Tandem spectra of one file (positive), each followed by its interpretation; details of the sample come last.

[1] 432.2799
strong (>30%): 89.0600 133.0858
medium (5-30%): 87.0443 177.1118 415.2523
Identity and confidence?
[M+NH4]+ of C18H38O10, probably Nonaethylene glycol, OCCOCCOCCOCCOCCOCCOCCOCCOCCO. Likely class: Organooxygen compounds. Confidence 0.88. tR 3.9 min.
Fragment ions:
177.1118: C8H17O4+ (piece *CCOCCOCCOCCO)
133.0858: C6H13O3+ (piece *CCOCCOCCO)
89.0600: C4H9O2+ (piece *CCOCCO)
87.0443: C4H7O2+
Ranked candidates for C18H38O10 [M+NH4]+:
Nonaethylene glycol, OCCOCCOCCOCCOCCOCCOCCOCCOCCO: 0.88
none of these: 0.12

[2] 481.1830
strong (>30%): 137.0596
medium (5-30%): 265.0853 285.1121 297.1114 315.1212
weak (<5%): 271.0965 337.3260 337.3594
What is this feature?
Ion formula probably C27H29O8+. Confidence 0.86. tR 4.2 min.
Fragment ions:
297.1114: C18H17O4+
285.1121: C17H17O4+
271.0965: C16H15O4+
265.0853: C17H13O3+
137.0596: C8H9O2+

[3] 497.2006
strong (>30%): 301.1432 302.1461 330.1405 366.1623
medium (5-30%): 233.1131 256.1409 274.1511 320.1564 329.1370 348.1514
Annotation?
The ion is C24H33O11+. This scan alone may not settle the call. Much of the strong signal is not assigned to this ion. tR 4.3 min.

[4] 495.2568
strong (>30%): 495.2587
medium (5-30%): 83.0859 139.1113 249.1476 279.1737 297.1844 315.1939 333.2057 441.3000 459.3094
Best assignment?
Ion formula probably C26H39O9+. This scan alone may not settle the call. tR 4.7 min.

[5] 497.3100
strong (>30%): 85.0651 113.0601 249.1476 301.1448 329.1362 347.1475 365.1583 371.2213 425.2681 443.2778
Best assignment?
Ion formula probably C27H45O8+. tR 4.0 min.

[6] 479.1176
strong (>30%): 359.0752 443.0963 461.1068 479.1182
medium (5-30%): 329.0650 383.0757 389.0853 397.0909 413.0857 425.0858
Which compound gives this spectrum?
The ion is C22H23O12+. Likely class: Flavonoids. Confidence 1.00. tR 4.3 min.
Fragment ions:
479.1182: C22H23O12+ precursor
461.1068: C22H21O11+ (loss of H2O)
443.0963: C22H19O10+ (loss of 2 H2O)
425.0858: C22H17O9+ (loss of 3 H2O)
413.0857: C21H17O9+ (loss of CH6O3)
397.0909: C21H17O8+ (loss of CH6O4)
383.0757: C20H15O8+ (loss of C2H8O4)
329.0650: C17H13O7+

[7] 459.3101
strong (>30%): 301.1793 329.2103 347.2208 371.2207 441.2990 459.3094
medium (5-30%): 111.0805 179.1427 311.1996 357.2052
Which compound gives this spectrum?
The ion is C28H43O5+. Likely class: Steroids and steroid derivatives. Confidence 1.00. tR 4.6 min.
Fragment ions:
459.3094: C28H43O5+ precursor
441.2990: C28H41O4+ (loss of H2O)
357.2052: C22H29O4+
347.2208: C21H31O4+
301.1793: C19H25O3+
179.1427: C12H19O+
111.0805: C7H11O+
Ranked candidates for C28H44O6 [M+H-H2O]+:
CC(C)C(C)C1OC1C(C)(O)C1CCC2(O)C3=CC(=O)C4CC(O)C(O)CC4(C)C3CCC12C: 0.07
C=C(CC(O)C(C)(O)C1CCC2(O)C3=CC(=O)C4CC(O)C(O)CC4(C)C3CCC12C)C(C)C: 0.05
none of these: 0.88

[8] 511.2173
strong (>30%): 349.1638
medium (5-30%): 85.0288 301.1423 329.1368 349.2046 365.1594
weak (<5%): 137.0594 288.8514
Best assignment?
Neutral losses: C6H10O4 to 365.1594. Fragments with one fitting formula: 85.0288 C4H5O2+. tR 4.4 min.

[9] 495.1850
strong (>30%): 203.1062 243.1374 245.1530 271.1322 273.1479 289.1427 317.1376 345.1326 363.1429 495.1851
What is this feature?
C24H31O11+; most likely C24H30O11 as [M+H]+. No structure assigned. Confidence 0.98. tR 4.3 min.
Fragment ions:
495.1851: C24H31O11+ precursor
345.1326: C19H21O6+
317.1376: C18H21O5+
289.1427: C17H21O4+
273.1479: C17H21O3+
271.1322: C17H19O3+
245.1530: C16H21O2+
243.1374: C16H19O2+
203.1062: C13H15O2+
Ranked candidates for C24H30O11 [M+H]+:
CC(C)c1oc(=O)cc2c1C(OC1OCC(O)C(O)C1O)C1OC(=O)C3(C)C(O)C4OC4C2(C)C13: 0.35
none of these: 0.65

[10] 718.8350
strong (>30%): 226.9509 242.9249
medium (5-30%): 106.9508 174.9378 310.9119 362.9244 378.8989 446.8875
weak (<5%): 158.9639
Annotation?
Likely salt cluster ion: C10H10O20Na10K+. Confidence 0.83. tR 1.8 min.

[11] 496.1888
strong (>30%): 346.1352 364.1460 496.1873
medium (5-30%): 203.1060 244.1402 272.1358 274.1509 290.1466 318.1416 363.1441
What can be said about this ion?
The ion is C24H31O11+. The selected precursor is its M+1 isotope peak. tR 4.3 min.

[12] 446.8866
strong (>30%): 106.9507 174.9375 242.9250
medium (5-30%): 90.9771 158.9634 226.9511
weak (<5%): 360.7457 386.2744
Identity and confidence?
Likely inorganic or metal-containing ion. Confidence 0.80. tR 1.8 min.

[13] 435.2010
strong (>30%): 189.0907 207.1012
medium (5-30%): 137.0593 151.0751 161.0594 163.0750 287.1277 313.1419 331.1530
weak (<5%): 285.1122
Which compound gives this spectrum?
C23H31O8+; most likely C23H30O8 as [M+H]+. No structure assigned. Confidence 0.76. tR 4.2 min.
Fragment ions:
287.1277: C17H19O4+
285.1122: C17H17O4+
207.1012: C12H15O3+
189.0907: C12H13O2+
163.0750: C10H11O2+
161.0594: C10H9O2+
151.0751: C9H11O2+
137.0593: C8H9O2+
Ranked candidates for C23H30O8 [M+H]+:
COc1cc(C2Oc3c(OC)cc(CCCO)cc3C2CO)ccc1OC(CO)CO: 0.26
COc1cc(C2Oc3c(OC)cc(CCCO)cc3C2CO)ccc1OC(O)CCO: 0.05
none of these: 0.69

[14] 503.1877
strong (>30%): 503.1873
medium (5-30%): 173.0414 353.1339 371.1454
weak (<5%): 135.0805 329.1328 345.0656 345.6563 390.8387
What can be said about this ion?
Ion formula probably C24H32NaO10+. tR 4.7 min.

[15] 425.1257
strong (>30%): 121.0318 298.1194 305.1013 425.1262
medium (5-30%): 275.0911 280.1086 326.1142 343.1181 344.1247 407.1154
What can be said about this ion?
[M+H]+ of C20H24O8S; a weak lead is C[S+]([O-])CC(C)(O)C1OC(=O)C=C2C3(C)C4OC4CC4(C)C(=O)OC(C43)C3OC231 or something close to it. Likely class: Naphthopyrans. Confidence 0.52. tR 4.4 min.
Fragment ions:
425.1262: C20H25O8S+ precursor
407.1154: C20H23O7S+ (loss of H2O)
344.1247: C19H20O6+•
343.1181: C19H19O6+ (loss of CH6O2S)
326.1142: C19H18O5+•
305.1013: C16H17O6+
298.1194: C18H18O4+•
275.0911: C15H15O5+
121.0318: C4H9O2S+

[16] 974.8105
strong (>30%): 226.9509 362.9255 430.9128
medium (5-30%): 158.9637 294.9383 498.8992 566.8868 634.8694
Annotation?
Likely salt cluster ion: C14H14O28Na15+. Confidence 0.65. tR 1.8 min.

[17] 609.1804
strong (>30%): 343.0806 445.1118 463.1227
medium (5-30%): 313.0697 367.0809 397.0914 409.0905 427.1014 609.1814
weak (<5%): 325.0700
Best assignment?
[M+H]+ of C28H32O15; a weak lead is COc1cc(-c2cc(=O)c3c(O)c(C4OC(CO)C(O)C(O)C4OC4OC(C)C(O)C(O)C4O)c(O)cc3o2)ccc1O or something close to it. Confidence 0.52. tR 4.4 min.
Fragment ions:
609.1814: C28H33O15+ precursor
463.1227: C22H23O11+
445.1118: C22H21O10+
427.1014: C22H19O9+
397.0914: C21H17O8+
367.0809: C20H15O7+
343.0806: C18H15O7+
325.0700: C18H13O6+

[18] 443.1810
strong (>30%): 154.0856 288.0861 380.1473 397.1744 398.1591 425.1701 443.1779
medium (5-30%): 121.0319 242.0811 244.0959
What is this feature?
No annotation. tR 3.8 min.

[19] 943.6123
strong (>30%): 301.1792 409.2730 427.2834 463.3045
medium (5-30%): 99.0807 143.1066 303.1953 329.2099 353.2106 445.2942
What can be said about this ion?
Ion formula probably C54H87O13+. Another ion of the same compound would help confirm this. Confidence 0.86. tR 4.4 min.
Fragment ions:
463.3045: C27H43O6+
445.2942: C27H41O5+
427.2834: C27H39O4+
409.2730: C27H37O3+
353.2106: C23H29O3+
303.1953: C19H27O3+
301.1792: C19H25O3+
143.1066: C8H15O2+
99.0807: C6H11O+

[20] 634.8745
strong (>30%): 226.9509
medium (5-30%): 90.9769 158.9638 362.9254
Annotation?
Likely inorganic or metal-containing ion. Confidence 0.80. tR 1.8 min.

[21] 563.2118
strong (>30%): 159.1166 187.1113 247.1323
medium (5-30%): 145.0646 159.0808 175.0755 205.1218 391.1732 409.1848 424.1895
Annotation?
Ion formula probably C28H35O12+. Confidence 0.80. tR 4.5 min.
Fragment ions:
424.1895: C25H28O6+•
409.1848: C21H29O8+
247.1323: C15H19O3+
205.1218: C13H17O2+
187.1113: C13H15O+
175.0755: C11H11O2+
159.1166: C12H15+
159.0808: C11H11O+
145.0646: C10H9O+

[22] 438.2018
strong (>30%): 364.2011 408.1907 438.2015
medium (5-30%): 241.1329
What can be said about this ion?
Ion formula probably C24H28N3O5+. tR 4.7 min.

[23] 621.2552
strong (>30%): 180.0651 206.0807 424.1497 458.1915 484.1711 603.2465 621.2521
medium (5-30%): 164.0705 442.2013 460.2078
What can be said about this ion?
Formula candidates: C32H37N4O9+ (score 0.12, explains 87%). Neutral losses: H2O to 603.2465. tR 4.5 min.

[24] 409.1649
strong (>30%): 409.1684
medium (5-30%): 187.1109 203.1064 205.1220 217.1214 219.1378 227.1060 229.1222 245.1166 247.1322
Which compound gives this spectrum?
Unassigned. tR 4.5 min.

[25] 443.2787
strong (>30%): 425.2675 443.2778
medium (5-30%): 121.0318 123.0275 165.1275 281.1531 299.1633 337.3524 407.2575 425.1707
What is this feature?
The ion is C27H39O5+. tR 3.9 min.

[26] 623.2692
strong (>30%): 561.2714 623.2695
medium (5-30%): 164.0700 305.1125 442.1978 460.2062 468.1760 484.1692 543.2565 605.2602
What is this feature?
Ion formula probably C32H39N4O9+. This scan alone may not settle the call. Confidence 0.75. tR 4.3 min.
Fragment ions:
623.2695: C32H39N4O9+ precursor
605.2602: C32H37N4O8+ (loss of H2O)
561.2714: C31H37N4O6+ (loss of CH2O3)
543.2565: C28H37N3O8+•
468.1760: C24H26N3O7+
442.1978: C23H28N3O6+
305.1125: C15H17N2O5+
164.0700: C9H10NO2+

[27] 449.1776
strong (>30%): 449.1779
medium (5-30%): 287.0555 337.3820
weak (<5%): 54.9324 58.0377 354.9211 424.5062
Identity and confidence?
The ion is C21H30NaO9+. This scan alone may not settle the call. tR 4.7 min.

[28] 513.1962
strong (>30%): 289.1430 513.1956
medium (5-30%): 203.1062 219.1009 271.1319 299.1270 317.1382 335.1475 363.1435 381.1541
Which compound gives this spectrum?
C24H33O12+; most likely C24H32O12 as [M+H]+. No structure assigned. Confidence 0.83. tR 3.8 min.
Fragment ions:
513.1956: C24H33O12+ precursor
381.1541: C19H25O8+
363.1435: C19H23O7+
317.1382: C18H21O5+
289.1430: C17H21O4+
219.1009: C13H15O3+
203.1062: C13H15O2+

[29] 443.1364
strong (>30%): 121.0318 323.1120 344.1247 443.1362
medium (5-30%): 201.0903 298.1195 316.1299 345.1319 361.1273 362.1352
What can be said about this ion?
C20H27O9S+; most likely C20H26O9S as [M+H]+. No structure assigned. Confidence 0.71. tR 3.4 min.
Fragment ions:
443.1362: C20H27O9S+ precursor
362.1352: C19H22O7+•
344.1247: C19H20O6+•
323.1120: C16H19O7+
316.1299: C18H20O5+•
298.1195: C18H18O4+•
201.0903: C13H13O2+
121.0318: C4H9O2S+

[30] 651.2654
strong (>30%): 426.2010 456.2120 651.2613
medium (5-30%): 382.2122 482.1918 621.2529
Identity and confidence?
Ion formula probably C33H39N4O10+. This scan alone may not settle the call. Confidence 0.72. tR 4.7 min.
Fragment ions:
651.2613: C33H39N4O10+ precursor
482.1918: C25H28N3O7+
456.2120: C24H30N3O6+
426.2010: C20H30N2O8+•
382.2122: C22H28N3O3+

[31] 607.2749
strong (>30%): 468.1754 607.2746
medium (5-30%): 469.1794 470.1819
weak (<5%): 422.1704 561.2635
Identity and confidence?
Ion formula probably C31H43O12+. This scan alone may not settle the call. tR 4.5 min.

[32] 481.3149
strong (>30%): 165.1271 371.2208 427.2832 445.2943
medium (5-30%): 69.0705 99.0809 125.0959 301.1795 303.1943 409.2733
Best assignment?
[M+H]+ of C27H44O7, probably Ecdysterone, CC(C)(O)CCC(O)C(C)(O)C1CCC2(O)C3=CC(=O)C4CC(O)C(O)CC4(C)C3CCC12C. Likely class: Steroids and steroid derivatives. Confidence 0.78. tR 4.4 min.
Fragment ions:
445.2943: C27H41O5+ (loss of 2 H2O)
427.2832: C27H39O4+ (loss of 3 H2O)
409.2733: C27H37O3+ (loss of H8O4)
165.1271: C11H17O+
125.0959: C8H13O+
99.0809: C6H11O+
69.0705: C5H9+
Ranked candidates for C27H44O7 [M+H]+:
Ecdysterone, CC(C)(O)CCC(O)C(C)(O)C1CCC2(O)C3=CC(=O)C4CC(O)C(O)CC4(C)C3CCC12C: 0.78
CC(C)(O)CCC(O)C(C)(O)C1CCC(=O)C23CC(=O)C4CC(O)C(O)CC4(C)C2CCC13C: 0.03
none of these: 0.19

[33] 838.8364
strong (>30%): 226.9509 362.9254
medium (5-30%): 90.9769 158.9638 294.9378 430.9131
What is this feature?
Likely salt cluster ion: C12H8O20F6Na11+. Confidence 0.89. tR 1.8 min.

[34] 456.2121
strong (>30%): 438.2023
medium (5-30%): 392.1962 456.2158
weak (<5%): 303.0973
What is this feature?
C24H30N3O6+; most likely C24H29N3O6 as [M+H]+. No structure assigned. Confidence 0.78. tR 4.5 min.
Fragment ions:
456.2158: C24H30N3O6+ precursor
438.2023: C24H28N3O5+ (loss of H2O)
392.1962: C23H26N3O3+ (loss of CH2O2 + H2O)
303.0973: C15H15N2O5+

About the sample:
Species: Podocarpus macrophyllus
MS platform: Orbitrap Fusion
Study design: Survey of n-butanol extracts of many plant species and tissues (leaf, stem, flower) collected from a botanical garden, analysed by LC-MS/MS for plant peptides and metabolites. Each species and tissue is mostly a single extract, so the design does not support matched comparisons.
Material: stem
Setting: botanical garden, adult live plants
Data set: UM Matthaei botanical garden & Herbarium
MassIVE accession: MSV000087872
